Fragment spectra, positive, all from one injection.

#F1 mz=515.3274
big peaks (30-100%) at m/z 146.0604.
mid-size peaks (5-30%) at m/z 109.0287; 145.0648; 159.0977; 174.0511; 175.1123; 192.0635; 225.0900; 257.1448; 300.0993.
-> By mass alone: 109.0287 C6H5O2+. Formula: undetermined. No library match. Eluted at 2.7 min.

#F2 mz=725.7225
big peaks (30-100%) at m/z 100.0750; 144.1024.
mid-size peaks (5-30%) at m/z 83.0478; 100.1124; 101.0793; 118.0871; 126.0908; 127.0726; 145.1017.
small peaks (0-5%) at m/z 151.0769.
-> By mass alone: 145.1017 C11H13+, 144.1024 C7H14NO2+, 100.1124 C6H14N+. Formula: undetermined. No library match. Eluted at 3.0 min.

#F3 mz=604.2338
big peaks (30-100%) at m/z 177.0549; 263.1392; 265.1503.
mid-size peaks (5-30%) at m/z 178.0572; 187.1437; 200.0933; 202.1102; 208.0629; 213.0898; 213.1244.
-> Formula: undetermined. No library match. Eluted at 3.9 min.

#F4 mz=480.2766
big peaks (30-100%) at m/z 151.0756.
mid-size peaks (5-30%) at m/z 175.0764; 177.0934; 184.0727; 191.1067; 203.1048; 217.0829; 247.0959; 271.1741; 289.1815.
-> Ion formula probably C26H42NO5S+. Eluted at 4.8 min.
Assigned peaks: 247.0959 C14H15O4+; 191.1067 C12H15O2+; 184.0727 C9H12O4+•; 177.0934 C8H17O2S+; 151.0756 C9H11O2+

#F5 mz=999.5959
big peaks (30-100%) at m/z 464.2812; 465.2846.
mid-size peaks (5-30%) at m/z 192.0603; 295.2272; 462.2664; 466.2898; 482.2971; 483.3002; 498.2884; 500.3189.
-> Ion formula probably C52H91N2O12S2+. Eluted at 4.9 min.
Assigned peaks: 500.3189 C30H46NO3S+; 462.2664 C26H40NO4S+; 295.2272 C18H31O3+; 192.0603 C11H12OS+•

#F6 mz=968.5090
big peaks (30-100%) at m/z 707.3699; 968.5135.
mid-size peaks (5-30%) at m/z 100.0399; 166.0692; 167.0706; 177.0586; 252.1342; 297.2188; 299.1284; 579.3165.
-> By mass alone: 167.0706 C9H11O3+, 100.0399 C4H6NO2+. Formula: undetermined. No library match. Eluted at 5.9 min.

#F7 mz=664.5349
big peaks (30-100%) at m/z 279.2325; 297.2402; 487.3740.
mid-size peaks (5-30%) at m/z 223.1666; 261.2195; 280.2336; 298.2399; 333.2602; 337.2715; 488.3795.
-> Ion formula probably C36H74NO9+. This ion alone may not settle the call. Eluted at 6.2 min.

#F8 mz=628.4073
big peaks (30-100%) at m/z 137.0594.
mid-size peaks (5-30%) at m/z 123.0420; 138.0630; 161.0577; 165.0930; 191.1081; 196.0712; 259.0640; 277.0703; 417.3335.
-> Ion formula probably C33H58NO10+. This ion alone may not settle the call. Eluted at 6.3 min.
Assigned peaks: 277.0703 C14H13O6+; 137.0594 C8H9O2+

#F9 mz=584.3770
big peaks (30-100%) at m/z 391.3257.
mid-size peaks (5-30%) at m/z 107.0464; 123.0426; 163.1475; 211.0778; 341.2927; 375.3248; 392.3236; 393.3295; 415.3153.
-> By mass alone: 163.1475 C12H19+. Formula: undetermined. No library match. Eluted at 7.2 min.

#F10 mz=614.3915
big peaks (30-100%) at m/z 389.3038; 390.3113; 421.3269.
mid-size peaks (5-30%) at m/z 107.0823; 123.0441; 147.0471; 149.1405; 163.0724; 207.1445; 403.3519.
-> By mass alone: 123.0441 C7H7O2+. Formula: undetermined. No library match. Eluted at 7.6 min.

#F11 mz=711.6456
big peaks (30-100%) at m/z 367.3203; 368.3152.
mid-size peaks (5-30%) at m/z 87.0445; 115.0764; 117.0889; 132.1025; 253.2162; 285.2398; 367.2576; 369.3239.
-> By mass alone: 132.1025 C6H14NO2+, 87.0445 C4H7O2+. Formula: undetermined. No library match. Eluted at 9.3 min.

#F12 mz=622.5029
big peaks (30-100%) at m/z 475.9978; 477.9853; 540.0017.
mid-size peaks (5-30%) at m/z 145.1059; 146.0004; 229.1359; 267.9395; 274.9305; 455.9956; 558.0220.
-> Ion formula probably C37H68NO6+. Eluted at 9.5 min.

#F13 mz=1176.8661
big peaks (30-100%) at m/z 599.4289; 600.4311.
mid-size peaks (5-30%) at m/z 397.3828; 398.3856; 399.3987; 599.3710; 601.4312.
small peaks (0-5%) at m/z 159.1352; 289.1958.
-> Ion formula probably C70H120NaO12+. What was isolated is the M+1 isotope of that ion. Eluted at 9.5 min.

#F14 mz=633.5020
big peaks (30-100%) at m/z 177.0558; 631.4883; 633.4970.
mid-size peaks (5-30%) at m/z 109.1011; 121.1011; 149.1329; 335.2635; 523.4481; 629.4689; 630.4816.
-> By mass alone: 149.1329 C11H17+, 121.1011 C9H13+, 109.1011 C8H13+. Formula: undetermined. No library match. Eluted at 9.8 min.

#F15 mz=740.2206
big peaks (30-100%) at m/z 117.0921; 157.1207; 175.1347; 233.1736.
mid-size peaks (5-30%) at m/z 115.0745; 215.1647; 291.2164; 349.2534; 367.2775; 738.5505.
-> Formula: undetermined. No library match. Eluted at 10.1 min.

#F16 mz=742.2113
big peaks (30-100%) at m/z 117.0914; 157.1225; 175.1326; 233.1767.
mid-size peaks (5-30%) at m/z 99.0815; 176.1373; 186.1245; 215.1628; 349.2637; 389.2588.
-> By mass alone: 157.1225 C9H17O2+, 117.0914 C6H13O2+. Formula: undetermined. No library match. Eluted at 10.2 min.

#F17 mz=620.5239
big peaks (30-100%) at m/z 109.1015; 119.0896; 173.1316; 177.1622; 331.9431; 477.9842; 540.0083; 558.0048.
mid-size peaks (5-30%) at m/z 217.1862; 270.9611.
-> By mass alone: 109.1015 C8H13+. Formula: undetermined. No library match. Eluted at 10.3 min.

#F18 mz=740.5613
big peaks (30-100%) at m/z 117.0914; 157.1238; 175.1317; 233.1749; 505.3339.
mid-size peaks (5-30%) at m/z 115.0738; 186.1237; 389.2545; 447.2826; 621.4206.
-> By mass alone: 117.0914 C6H13O2+. Formula: undetermined. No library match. Eluted at 10.7 min.

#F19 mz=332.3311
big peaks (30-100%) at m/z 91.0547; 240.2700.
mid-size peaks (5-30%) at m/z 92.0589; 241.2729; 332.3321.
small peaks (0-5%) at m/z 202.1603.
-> Ion formula C23H42N+; adduct and structure open. A better scan would help confirm this. Eluted at 12.1 min.

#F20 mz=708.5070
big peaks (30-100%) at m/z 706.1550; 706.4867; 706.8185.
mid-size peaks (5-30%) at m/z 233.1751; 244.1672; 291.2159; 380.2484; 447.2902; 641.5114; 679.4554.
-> Formula: undetermined. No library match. Eluted at 12.9 min.

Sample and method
Sample origin: Mus musculus
Mass spectrometer: maXis
Preparation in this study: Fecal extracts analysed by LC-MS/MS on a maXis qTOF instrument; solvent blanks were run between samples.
Method: maXis qTOF, LC-MS/MS
Time: 48 hours
Material: feces
Treatment: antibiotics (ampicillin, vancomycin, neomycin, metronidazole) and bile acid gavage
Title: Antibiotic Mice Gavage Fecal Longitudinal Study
